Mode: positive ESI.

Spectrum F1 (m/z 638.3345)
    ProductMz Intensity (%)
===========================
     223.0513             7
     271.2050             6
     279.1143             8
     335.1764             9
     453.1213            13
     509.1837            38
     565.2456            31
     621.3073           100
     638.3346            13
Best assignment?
Tentative composition C33H54NO7P2+. tR 4.7 min.
Ranked candidates for C33H50O7P2 [M+NH4]+: 39% CC(C)(C)c1ccc(OP2OCC3(CO2)COP(=O)(Oc2ccc(C(C)(C)C)cc2C(C)(C)C)OC3)c(C(C)(C)C)c1; 61% none of these
Annotated peaks: 223.0513: C11H12O3P+; 271.2050: C19H27O+; 453.1213: C21H27O7P2+; 509.1837: C25H35O7P2+; 565.2456: C29H43O7P2+ loss of C4H11N; 621.3073: C33H51O7P2+ loss of NH3; 638.3346: precursor

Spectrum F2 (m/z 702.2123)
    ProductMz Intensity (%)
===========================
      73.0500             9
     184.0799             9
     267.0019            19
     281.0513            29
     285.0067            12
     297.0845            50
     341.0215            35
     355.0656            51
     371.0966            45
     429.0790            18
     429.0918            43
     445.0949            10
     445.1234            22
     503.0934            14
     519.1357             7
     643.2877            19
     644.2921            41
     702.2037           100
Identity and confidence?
Reads as siloxane background ion. tR 4.7 min.

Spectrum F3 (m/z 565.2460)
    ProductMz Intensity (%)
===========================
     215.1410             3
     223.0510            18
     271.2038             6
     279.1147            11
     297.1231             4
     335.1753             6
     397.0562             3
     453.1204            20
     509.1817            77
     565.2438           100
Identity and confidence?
Tentative composition C29H43O7P2+. tR 4.7 min.
Annotated peaks: 223.0510: C11H12O3P+; 271.2038: C19H27O+; 297.1231: C15H22O4P+; 453.1204: C21H27O7P2+; 509.1817: C25H35O7P2+ loss of C4H8; 565.2438: precursor

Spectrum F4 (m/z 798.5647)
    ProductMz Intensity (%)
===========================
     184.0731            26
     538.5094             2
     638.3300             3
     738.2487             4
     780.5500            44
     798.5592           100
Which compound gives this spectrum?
Ion C44H81NO9P+, likely [M+H]+ of C44H80NO9P; structure open. tR 4.8 min.
Annotated peaks: 184.0731: C5H15NO4P+; 780.5500: C44H79NO8P+ loss of H2O; 798.5592: precursor

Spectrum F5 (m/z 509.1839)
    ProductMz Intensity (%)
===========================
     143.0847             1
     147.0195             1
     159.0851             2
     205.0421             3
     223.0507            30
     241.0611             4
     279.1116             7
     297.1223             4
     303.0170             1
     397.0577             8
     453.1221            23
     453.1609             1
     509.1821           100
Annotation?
Reads as metal adduct ion. tR 4.8 min.

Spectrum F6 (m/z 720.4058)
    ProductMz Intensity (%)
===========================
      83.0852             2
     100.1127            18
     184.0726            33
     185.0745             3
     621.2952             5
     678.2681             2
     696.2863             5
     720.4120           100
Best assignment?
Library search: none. Formula: undetermined. Fragments with one fitting formula: 100.1127 C6H14N+, 83.0852 C6H11+. tR 4.8 min.

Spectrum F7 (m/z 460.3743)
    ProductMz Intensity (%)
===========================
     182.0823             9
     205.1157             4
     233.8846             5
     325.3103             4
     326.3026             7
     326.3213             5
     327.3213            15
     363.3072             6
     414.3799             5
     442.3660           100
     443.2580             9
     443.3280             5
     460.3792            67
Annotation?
Tentative composition C29H50NO3+. tR 5.0 min.
Annotated peaks: 325.3103: C21H41O2+; 326.3026: C20H40NO2+; 442.3660: C29H48NO2+ loss of H2O; 460.3792: precursor

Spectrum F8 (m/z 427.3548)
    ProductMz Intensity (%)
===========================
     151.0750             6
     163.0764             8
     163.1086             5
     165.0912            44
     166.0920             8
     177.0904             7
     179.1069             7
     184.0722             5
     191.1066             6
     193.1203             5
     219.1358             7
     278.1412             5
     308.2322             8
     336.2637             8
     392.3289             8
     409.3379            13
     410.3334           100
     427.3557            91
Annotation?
Tentative composition C29H47O2+. A better scan would help confirm this. tR 5.0 min.

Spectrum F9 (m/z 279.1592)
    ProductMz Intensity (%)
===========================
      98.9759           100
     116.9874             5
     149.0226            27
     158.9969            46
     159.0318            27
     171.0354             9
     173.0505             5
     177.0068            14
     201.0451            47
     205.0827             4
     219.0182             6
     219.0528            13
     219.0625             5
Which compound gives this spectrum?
Probably not a sample metabolite as such: calcium adduct ion, CaC10H27N2O4+. tR 5.0 min.

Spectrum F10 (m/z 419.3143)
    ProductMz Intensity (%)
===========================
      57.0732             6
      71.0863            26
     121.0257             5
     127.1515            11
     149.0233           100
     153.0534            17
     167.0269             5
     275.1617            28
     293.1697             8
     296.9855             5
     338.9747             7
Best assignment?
Ion C26H43O4+, likely [M+H]+ of C26H42O4; structure open. A better scan would help confirm this. tR 5.0 min.
Ranked candidates for C26H42O4 [M+H]+: 4% 2-(15-methylheptadecoxycarbonyl)benzoic acid, CCC(C)CCCCCCCCCCCCCCOC(=O)c1ccccc1C(=O)O; 4% Diisononyl phthalate, CC(C)CCCCCCOC(=O)c1ccccc1C(=O)OCCCCCCC(C)C; 3% bis(4,6-dimethylheptyl) benzene-1,2-dicarboxylate, CC(C)CC(C)CCCOC(=O)c1ccccc1C(=O)OCCCC(C)CC(C)C; 89% none of these
Annotated peaks: 71.0863: C5H11+; 149.0233: C8H5O3+; 153.0534: C8H9O3+; 275.1617: C17H23O3+

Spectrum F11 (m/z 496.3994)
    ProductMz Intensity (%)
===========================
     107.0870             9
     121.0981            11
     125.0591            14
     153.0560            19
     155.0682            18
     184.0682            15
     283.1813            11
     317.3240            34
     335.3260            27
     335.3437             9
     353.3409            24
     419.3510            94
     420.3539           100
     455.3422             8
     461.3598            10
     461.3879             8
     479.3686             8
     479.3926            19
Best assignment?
Tentative composition C29H54NO5+. A better scan would help confirm this. tR 5.0 min.

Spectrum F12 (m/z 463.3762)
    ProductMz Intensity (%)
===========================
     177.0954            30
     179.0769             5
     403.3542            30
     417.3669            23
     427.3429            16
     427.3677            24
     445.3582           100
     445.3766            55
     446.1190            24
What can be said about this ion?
The ion is C29H51O4+. A better scan would help confirm this. Some main peaks are unassigned, so the spectrum may be mixed. tR 5.1 min.

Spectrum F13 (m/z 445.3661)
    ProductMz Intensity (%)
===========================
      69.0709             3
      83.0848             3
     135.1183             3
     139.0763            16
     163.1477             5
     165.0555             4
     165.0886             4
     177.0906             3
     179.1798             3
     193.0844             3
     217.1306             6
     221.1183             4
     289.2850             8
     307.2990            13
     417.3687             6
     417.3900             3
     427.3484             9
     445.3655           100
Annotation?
Tentative composition C29H49O3+. A better scan would help confirm this. tR 5.1 min.

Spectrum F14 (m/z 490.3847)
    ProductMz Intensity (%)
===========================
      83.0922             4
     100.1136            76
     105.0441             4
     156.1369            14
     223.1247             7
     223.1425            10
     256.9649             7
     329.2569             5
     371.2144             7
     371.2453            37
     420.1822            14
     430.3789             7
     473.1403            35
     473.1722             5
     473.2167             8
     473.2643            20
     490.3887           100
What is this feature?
The ion is C30H52NO4+. A better scan would help confirm this. tR 5.2 min.

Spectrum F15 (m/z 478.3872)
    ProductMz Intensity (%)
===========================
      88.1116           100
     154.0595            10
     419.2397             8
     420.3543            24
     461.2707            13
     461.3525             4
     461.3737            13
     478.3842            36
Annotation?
The ion is C29H52NO4+. A better scan would help confirm this. tR 5.2 min.
Annotated peaks: 88.1116: C5H14N+; 478.3842: precursor

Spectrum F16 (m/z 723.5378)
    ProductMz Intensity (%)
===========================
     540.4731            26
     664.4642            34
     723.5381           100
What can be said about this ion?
A weak lead: SM 34:2;O2, C39H77N2O6P, [M+Na]+. tR 5.3 min.
Annotated peaks: 664.4642: C36H68NNaO6P+ loss of C3H9N; 723.5381: precursor

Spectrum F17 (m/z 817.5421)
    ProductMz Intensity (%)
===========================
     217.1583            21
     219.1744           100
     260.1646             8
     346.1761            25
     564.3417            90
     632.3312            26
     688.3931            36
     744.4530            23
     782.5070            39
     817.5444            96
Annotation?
Ion C48H73N4O7+, likely [M+NH4]+ of C48H69N3O7; structure open. tR 5.4 min.
Ranked candidates for C48H69N3O7 [M+NH4]+: 12% CC(C)(C)c1cc(Cn2c(=O)n(Cc3cc(C(C)(C)C)c(O)c(C(C)(C)C)c3)c(=O)n(C(O)c3cc(C(C)(C)C)c(O)c(C(C)(C)C)c3)c2=O)cc(C(C)(C)C)c1O (in silico); 4% CC(C)(C)c1cc(Cn2c(=O)n(Cc3cc(C(C)(C)C)c(O)c(C(C)(C)C)c3)c(=O)n(Cc3cc(C(C)(C)C)c(O)c(C(C)(C)CO)c3)c2=O)cc(C(C)(C)C)c1O (in silico); 84% none of these
Annotated peaks: 217.1583: C15H21O+; 219.1744: C15H23O+; 260.1646: C16H22NO2+; 346.1761: C18H24N3O4+; 564.3417: C33H46N3O5+; 632.3312: C36H46N3O7+; 688.3931: C40H54N3O7+; 744.4530: C44H62N3O7+ loss of C4H11N; 782.5070: C48H68N3O6+ loss of H2O + NH3; 817.5444: precursor

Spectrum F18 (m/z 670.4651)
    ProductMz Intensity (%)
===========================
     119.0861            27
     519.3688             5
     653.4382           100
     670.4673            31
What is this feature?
Ion C40H64NO7+, likely [M+NH4]+ of C40H60O7; structure open. tR 5.4 min.
Ranked candidates for C40H60O7 [M+NH4]+: 30% CCCCCCCCCCCCCCCCCC(=O)OCC(O)C1OC(c2ccc(C)cc2)OC2COC(c3ccc(C)cc3)OC21; 3% CCCCCCCCCCCCCCCCCC(=O)OCC(O)C1OC(c2ccc(C)c(C)c2)OC2COC(c3ccccc3)OC21 (in silico); 3% CCCCCCCCCCCCCCCC(=O)OCC(O)C1OC(c2ccc(CC)cc2)OC2COC(c3ccc(CC)cc3)OC21 (in silico); 64% none of these
Annotated peaks: 119.0861: C9H11+; 519.3688: C31H51O6+; 653.4382: C40H61O7+ loss of NH3; 670.4673: precursor

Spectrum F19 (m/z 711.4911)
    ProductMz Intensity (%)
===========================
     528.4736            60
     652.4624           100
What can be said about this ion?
Tentative composition C42H67N2O7+. This ion alone may not settle the call. tR 5.5 min.

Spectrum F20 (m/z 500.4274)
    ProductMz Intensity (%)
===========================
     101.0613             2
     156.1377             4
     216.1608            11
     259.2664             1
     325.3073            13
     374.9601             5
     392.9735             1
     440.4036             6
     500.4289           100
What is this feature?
Tentative composition C29H58NO5+. A better scan would help confirm this. tR 5.6 min.

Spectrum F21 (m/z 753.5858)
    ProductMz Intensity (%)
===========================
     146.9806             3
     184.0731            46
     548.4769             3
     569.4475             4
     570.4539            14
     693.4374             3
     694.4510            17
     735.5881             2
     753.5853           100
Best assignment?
Ion C43H82N2O6P+, likely [M+H]+ of C43H81N2O6P; structure open. tR 5.7 min.
Annotated peaks: 184.0731: C5H15NO4P+; 548.4769: C31H67NO4P+; 753.5853: precursor

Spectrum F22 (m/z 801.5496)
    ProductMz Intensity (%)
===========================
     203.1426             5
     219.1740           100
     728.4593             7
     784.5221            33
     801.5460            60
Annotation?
[M+NH4]+ of C48H69N3O6; best candidate, uncertain: Irganox 3114, CC(C)(C)c1cc(Cn2c(=O)n(Cc3cc(C(C)(C)C)c(O)c(C(C)(C)C)c3)c(=O)n(Cc3cc(C(C)(C)C)c(O)c(C(C)(C)C)c3)c2=O)cc(C(C)(C)C)c1O. Likely class: Benzene and substituted derivatives. tR 5.7 min.
Ranked candidates for C48H69N3O6 [M+NH4]+: 66% Irganox 3114, CC(C)(C)c1cc(Cn2c(=O)n(Cc3cc(C(C)(C)C)c(O)c(C(C)(C)C)c3)c(=O)n(Cc3cc(C(C)(C)C)c(O)c(C(C)(C)C)c3)c2=O)cc(C(C)(C)C)c1O; 34% none of these
Annotated peaks: 203.1426: C14H19O+; 219.1740: C15H23O+; 728.4593: C44H62N3O6+ loss of C4H11N; 784.5221: C48H70N3O6+ loss of NH3; 801.5460: precursor

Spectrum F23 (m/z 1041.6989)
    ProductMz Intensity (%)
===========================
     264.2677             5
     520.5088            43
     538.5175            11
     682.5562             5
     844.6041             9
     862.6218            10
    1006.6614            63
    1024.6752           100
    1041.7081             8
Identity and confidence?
Ion C52H101N2O18+, likely [M+NH4]+ of C52H97NO18; structure open. Likely class: Sphingolipids. tR 5.7 min.
Ranked candidates for C52H97NO18 [M+NH4]+: 30% CCCCCCCCCCCCCC=CC(O)C(COC1OC(CO)C(OC2OC(CO)C(OC3OC(CO)C(O)C(O)C3O)C(O)C2O)C(O)C1O)NC(=O)CCCCCCCCCCCCCCC; 9% iGb3Cer d18:0/16:1, CCCCCCCCCC=CCCCCC(=O)NC(COC1OC(CO)C(OC2OC(CO)C(O)C(OC3OC(CO)C(O)C(O)C3O)C2O)C(O)C1O)C(O)CCCCCCCCCCCCCCC; 6% CCCCCCCCCCCCCC=CC(O)C(COC1OC(COC2OC(COC3OC(CO)C(O)C(O)C3O)C(O)C(O)C2O)C(O)C(O)C1O)NC(=O)CCCCCCCCCCCCCCC; 3% CCCCCCCCCCC=CCCCCCCCCCCCC(=O)NC(COC1OC(CO)C(OC2OC(CO)C(OC3OC(CO)C(O)C(O)C3O)C(O)C2O)C(O)C1O)C(O)CCCCCCC; 52% none of these
Annotated peaks: 264.2677: C18H34N+; 682.5562: C40H76NO7+; 862.6218: C46H88NO13+; 1006.6614: C52H96NO17+ loss of H2O + NH3; 1024.6752: C52H98NO18+ loss of NH3; 1041.7081: precursor

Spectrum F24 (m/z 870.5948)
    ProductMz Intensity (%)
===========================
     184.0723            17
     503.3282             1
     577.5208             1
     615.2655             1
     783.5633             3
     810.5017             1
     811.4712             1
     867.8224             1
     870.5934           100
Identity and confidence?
Tentative composition C51H85NO8P+. A better scan would help confirm this. tR 5.7 min.
Annotated peaks: 184.0723: C5H15NO4P+; 503.3282: C30H48O4P+; 870.5934: precursor

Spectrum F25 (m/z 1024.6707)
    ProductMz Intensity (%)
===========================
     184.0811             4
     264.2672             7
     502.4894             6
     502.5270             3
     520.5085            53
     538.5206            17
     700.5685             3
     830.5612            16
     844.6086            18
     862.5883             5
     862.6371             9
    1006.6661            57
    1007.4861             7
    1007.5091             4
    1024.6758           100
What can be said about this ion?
Tentatively iGb3Cer d18:1/16:0, CCCCCCCCCCCCCC=CC(O)C(COC1OC(CO)C(OC2OC(CO)C(O)C(OC3OC(CO)C(O)C(O)C3O)C2O)C(O)C1O)NC(=O)CCCCCCCCCCCCCCC or a related isomer (C52H97NO18, [M+H]+). Likely class: Sphingolipids. tR 5.7 min.
Ranked candidates for C52H97NO18 [M+H]+: 27% CCCCCCCCCCCCCC=CC(O)C(COC1OC(CO)C(OC2OC(CO)C(OC3OC(CO)C(O)C(O)C3O)C(O)C2O)C(O)C1O)NC(=O)CCCCCCCCCCCCCCC; 7% iGb3Cer d18:1/16:0, CCCCCCCCCCCCCC=CC(O)C(COC1OC(CO)C(OC2OC(CO)C(O)C(OC3OC(CO)C(O)C(O)C3O)C2O)C(O)C1O)NC(=O)CCCCCCCCCCCCCCC; 4% CCCCCCCCCCCCCC=CC(O)C(COC1OC(COC2OC(COC3OC(CO)C(O)C(O)C3O)C(O)C(O)C2O)C(O)C(O)C1O)NC(=O)CCCCCCCCCCCCCCC; 62% none of these
Annotated peaks: 184.0811: C5H14NO6+; 264.2672: C18H34N+; 700.5685: C40H78NO8+; 830.5612: C44H80NO13+; 844.6086: C46H86NO12+; 862.5883: C45H84NO14+; 862.6371: C50H88NO10+; 1006.6661: C52H96NO17+ loss of H2O; 1024.6758: precursor

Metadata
Species: Homo sapiens
Sample metadata: material: plasma; clinical group: metabolic syndrome; time: visit 3
Study: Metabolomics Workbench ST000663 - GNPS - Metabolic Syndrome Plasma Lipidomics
